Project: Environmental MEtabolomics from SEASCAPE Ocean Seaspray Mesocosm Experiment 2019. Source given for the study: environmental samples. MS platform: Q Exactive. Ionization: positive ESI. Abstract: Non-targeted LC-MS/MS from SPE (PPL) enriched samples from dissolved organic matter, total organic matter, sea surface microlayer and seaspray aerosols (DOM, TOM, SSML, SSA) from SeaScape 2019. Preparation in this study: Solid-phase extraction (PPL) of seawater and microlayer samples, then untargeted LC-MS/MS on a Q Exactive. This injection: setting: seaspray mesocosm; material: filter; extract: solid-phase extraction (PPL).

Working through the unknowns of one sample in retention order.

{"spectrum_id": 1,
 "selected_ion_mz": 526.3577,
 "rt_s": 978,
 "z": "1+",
 "peaks": [[145.0857,999,"C7H13O3+"],[73.0645,927,"C4H9O+"],[87.0437,163,"C4H7O2+"],[115.0750,114,"C6H11O2+"],[85.0643,23],[101.0592,21]]}
Annotation: Ion formula probably C25H52NO10+. (p = 0.65)

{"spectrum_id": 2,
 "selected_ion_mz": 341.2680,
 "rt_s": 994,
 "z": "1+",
 "peaks": [[89.0593,999],[149.0231,635],[209.1901,617,"C14H25O+"],[133.0857,453],[193.0497,410],[257.1198,208],[323.2387,170],[153.0907,158,"C9H13O2+"],[256.1146,146],[107.0697,92,"C4H11O3+"],[95.0850,83,"C7H11+"],[253.1051,58],[137.1319,56,"C10H17+"],[156.0467,54],[114.0495,54],[122.1242,52],[144.1318,51],[121.0228,51],[148.0194,50],[225.1599,49],[75.9228,48],[63.9333,46],[53.0006,43]]}
Annotation: C20H37O4+; most likely C20H36O4 as [M+H]+. No structure assigned. (p = 0.80)

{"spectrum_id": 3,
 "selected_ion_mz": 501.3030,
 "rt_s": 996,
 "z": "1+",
 "peaks": [[501.3026,999,"precursor"],[429.2820,939,"C21H42NaO7+ (loss of C3H4O2)"],[345.1882,306,"C15H30NaO7+"],[287.1465,283,"C12H24NaO6+"],[403.2300,259,"C18H36NaO8+ (loss of C6H10O)"],[331.2088,235,"C15H32NaO6+"],[273.1671,132,"C12H26NaO5+"],[229.1044,127,"C9H18NaO5+"],[149.0232,117,"C8H5O3+"],[353.2290,67,"C18H34NaO5+"],[295.1887,67],[215.1255,47,"C9H20NaO4+"],[387.2332,38],[189.0551,35],[341.0661,32],[459.2584,25],[385.2214,21],[193.0492,21],[207.0640,19],[237.1453,19]]}
Annotation: C24H46NaO9+; most likely C24H46O9 as [M+Na]+. No structure assigned. Another ion of the same compound would help confirm this. (p = 0.80)

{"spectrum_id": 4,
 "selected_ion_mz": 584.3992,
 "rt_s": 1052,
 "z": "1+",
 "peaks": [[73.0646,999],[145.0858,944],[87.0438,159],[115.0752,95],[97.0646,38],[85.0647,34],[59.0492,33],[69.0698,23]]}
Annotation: Candidate ion formulas, none certain: C28H58NO11+, score 0.51. If right, neutral C28H54O11, [M+NH4]+. Assuming C28H58NO11+: fragment formulas: 145.0858 C7H13O3+, 115.0752 C6H11O2+, 87.0438 C4H7O2+, 73.0646 C4H9O+. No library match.

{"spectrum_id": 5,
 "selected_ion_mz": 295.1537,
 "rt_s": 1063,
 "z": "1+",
 "peaks": [[162.0524,999],[165.0181,880,"C8H5O4+"],[108.0804,568],[149.0233,321,"C8H5O3+"],[193.0491,310,"C10H9O4+"],[189.0542,171],[119.0849,165,"C9H11+"],[255.0846,151],[277.2147,139],[95.0847,133,"C7H11+"],[109.1005,119,"C8H13+"],[277.1201,118],[81.0693,90,"C6H9+"],[123.1157,85,"C9H15+"],[280.0535,80],[133.1006,80,"C10H13+"],[245.2246,78],[134.0590,76],[106.0643,74],[121.1007,74,"C9H13+"],[151.1106,69,"C10H15O+"],[152.0691,67],[93.0695,65,"C7H9+"],[135.1171,59,"C10H15+"],[133.0274,58,"C8H5O2+"],[235.1501,57],[107.0848,57,"C8H11+"],[113.0952,50,"C7H13O+"],[109.0642,50,"C7H9O+"],[149.1312,50,"C11H17+"],[253.1206,48],[161.1314,48,"C12H17+"],[267.2323,47],[253.2148,46],[239.1433,45],[149.0945,45]]}
Annotation: Ion formula probably C16H23O5+. (p = 0.59)

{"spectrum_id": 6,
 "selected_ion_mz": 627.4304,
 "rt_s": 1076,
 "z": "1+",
 "peaks": [[73.0645,999,"C4H9O+"],[145.0857,722,"C7H13O3+"],[87.0437,166,"C4H7O2+"],[59.0488,62,"C3H7O+"],[149.0223,37]]}
Annotation: Ion formula probably C31H63O12+. Another ion of the same compound would help confirm this. (p = 0.78)

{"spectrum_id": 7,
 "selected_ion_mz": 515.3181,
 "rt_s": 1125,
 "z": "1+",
 "peaks": [[515.3176,999,"precursor"],[469.3125,114,"C24H46NaO7+ (loss of CH2O2)"],[473.2710,62,"C22H42NaO9+ (loss of C3H6)"],[89.0593,45,"C4H9O2+"],[121.0645,40,"C8H9O+"],[233.1899,36,"C16H25O+"],[411.2708,29,"C21H40NaO6+"],[133.0857,23,"C6H13O3+"],[277.2159,19,"C18H29O2+"],[147.0800,18,"C10H11O+"],[165.0906,17,"C10H13O2+"],[470.3173,11],[57.0697,10,"C4H9+"],[149.0956,8,"C10H13O+"],[427.2663,7,"C21H40NaO7+ (loss of C4H8O2)"],[474.2716,7],[93.0696,7,"C7H9+"],[353.2285,6,"C18H34NaO5+"],[149.1323,6,"C11H17+"],[177.1272,5,"C12H17O+"],[369.2282,5]]}
Annotation: C25H48NaO9+; most likely C25H48O9 as [M+Na]+. No structure assigned. Another ion of the same compound would help confirm this. (p = 0.78)

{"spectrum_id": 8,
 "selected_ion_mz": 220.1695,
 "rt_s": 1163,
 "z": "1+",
 "peaks": [[220.1691,999,"precursor"],[94.0648,626,"C6H8N+"],[57.0697,65,"C4H9+"],[205.0997,15]]}
Annotation: C14H22NO+; most likely C14H21NO as [M+H]+. No structure assigned. (p = 0.90)

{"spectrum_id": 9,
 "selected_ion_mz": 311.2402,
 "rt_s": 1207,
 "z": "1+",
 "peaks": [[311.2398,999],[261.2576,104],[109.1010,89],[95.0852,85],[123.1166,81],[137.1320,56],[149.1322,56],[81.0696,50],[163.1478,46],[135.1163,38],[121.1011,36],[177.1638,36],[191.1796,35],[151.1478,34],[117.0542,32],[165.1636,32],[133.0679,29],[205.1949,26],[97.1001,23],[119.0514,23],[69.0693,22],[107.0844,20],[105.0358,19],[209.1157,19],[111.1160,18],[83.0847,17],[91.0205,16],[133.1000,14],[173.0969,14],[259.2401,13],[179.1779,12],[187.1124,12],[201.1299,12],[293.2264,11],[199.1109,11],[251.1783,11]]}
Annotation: Small ions: 165.1636 C12H21+, 163.1478 C12H19+, 151.1478 C11H19+, 149.1322 C11H17+, 137.1320 C10H17+, 135.1163 C10H15+, 123.1166 C9H15+, 121.1011 C9H13+, 109.1010 C8H13+, 95.0852 C7H11+, 81.0696 C6H9+, 69.0693 C5H9+. Candidate ion formulas, none certain: C19H35OS+, score 0.15. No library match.

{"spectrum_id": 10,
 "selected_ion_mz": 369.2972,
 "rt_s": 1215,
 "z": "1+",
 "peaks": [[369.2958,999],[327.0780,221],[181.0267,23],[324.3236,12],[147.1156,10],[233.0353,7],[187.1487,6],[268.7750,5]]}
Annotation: Composition C20H42NaO4+; not identified further. Another ion of the same compound would help confirm this.

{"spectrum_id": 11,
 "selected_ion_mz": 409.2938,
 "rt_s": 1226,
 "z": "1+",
 "peaks": [[249.1844,999,"C16H25O2+"],[237.1841,277,"C15H25O2+"],[219.1740,218,"C15H23O+"],[177.1631,172,"C13H21+"],[135.1159,167,"C10H15+"],[189.1637,161,"C14H21+"],[201.1630,157,"C15H21+"],[231.1737,147,"C16H23O+"],[115.0746,133,"C6H11O2+"],[137.1317,118,"C10H17+"],[159.1160,117,"C12H15+"],[161.1317,115,"C12H17+"],[121.1004,110,"C9H13+"],[147.1166,107,"C11H15+"],[111.0434,106,"C6H7O2+"],[95.0851,105,"C7H11+"],[207.1744,104,"C14H23O+"],[101.0590,101,"C5H9O2+"],[107.0848,99,"C8H11+"],[191.1789,96,"C14H23+"],[305.2095,95,"C19H29O3+"],[81.0694,93,"C6H9+"],[169.1231,89],[69.0694,89,"C5H9+"],[175.1476,87,"C13H19+"],[139.9404,85],[85.0643,82,"C5H9O+"],[185.1325,61,"C14H17+"],[93.0692,61,"C7H9+"],[123.1164,61,"C9H15+"],[129.0553,57,"C6H9O3+"],[67.0414,57],[145.1009,57,"C11H13+"],[96.0288,57],[95.0488,56,"C6H7O+"],[332.6761,55]]}
Annotation: C24H41O5+; most likely C24H40O5 as [M+H]+. No structure assigned. (p = 0.78)

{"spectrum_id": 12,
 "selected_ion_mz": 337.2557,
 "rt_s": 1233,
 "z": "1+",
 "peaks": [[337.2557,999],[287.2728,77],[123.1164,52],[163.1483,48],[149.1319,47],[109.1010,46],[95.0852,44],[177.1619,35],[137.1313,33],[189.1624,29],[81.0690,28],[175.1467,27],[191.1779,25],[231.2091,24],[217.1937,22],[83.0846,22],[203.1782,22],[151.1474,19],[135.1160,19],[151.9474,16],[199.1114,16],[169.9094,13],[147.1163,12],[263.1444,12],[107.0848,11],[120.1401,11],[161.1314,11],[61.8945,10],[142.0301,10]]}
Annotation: Candidate ion formulas, none certain: C21H37OS+, score 0.57. Assuming C21H37OS+: assigned ions: 287.2728 C21H35+, 217.1937 C16H25+, 203.1782 C15H23+, 189.1624 C14H21+, 163.1483 C12H19+, 161.1314 C12H17+, 151.1474 C11H19+, 149.1319 C11H17+, 147.1163 C11H15+, 137.1313 C10H17+, 135.1160 C10H15+, 123.1164 C9H15+, 109.1010 C8H13+, 107.0848 C8H11+, 95.0852 C7H11+, 83.0846 C6H11+, 81.0690 C6H9+. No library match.

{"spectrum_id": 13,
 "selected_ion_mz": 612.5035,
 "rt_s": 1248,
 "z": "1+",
 "peaks": [[193.1584,999,"C13H21O+"],[175.1478,744,"C13H19+"],[135.1165,475,"C10H15+"],[133.1009,177,"C10H13+"],[89.0590,85],[119.0843,65,"C9H11+"],[191.1779,50],[107.0844,45,"C8H11+"],[93.0691,42,"C7H9+"],[444.7401,35],[133.0851,34],[121.1006,32],[147.1161,28],[580.7742,28],[59.9333,27],[606.5475,27],[281.9929,26],[259.1884,26],[224.2007,25],[87.1118,25],[122.1344,24],[83.0849,24],[128.8789,24]]}
Annotation: Ion formula probably C32H70NO9+. This spectrum alone may not be enough to confirm it. (p = 0.71).
Structure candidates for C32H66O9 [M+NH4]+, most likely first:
  CCCCCCCCCCCCCCCCOCCOCCOCCOCCOCCOCCOCCOCCO 0.34
  none of these 0.66

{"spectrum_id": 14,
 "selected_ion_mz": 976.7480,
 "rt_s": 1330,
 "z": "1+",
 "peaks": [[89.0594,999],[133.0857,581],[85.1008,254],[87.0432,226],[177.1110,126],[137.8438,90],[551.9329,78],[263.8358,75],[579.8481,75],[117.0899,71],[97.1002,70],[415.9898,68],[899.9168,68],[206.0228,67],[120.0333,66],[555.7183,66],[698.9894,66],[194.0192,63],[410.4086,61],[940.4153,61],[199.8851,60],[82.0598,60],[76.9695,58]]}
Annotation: Small ions: 133.0857 C6H13O3+, 89.0594 C4H9O2+, 85.1008 C6H13+. Commonly read as 133.0857 (polyethylene glycol unit), 89.0594 (polyethylene glycol unit), though other structures fit. No formula scored well. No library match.

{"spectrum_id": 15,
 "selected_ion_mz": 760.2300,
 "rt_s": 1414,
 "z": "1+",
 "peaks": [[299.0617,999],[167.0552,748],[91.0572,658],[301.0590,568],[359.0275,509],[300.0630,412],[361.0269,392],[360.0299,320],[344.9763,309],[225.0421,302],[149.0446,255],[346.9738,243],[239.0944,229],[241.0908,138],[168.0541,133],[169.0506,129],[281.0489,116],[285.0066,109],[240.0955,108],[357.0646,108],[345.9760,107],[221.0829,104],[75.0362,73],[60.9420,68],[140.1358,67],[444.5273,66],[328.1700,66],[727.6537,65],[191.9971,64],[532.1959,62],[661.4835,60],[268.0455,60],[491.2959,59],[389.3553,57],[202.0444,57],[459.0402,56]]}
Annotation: Small ions: 169.0506 C9H5N4+, 149.0446 C5H9O5+. No formula scored well. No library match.
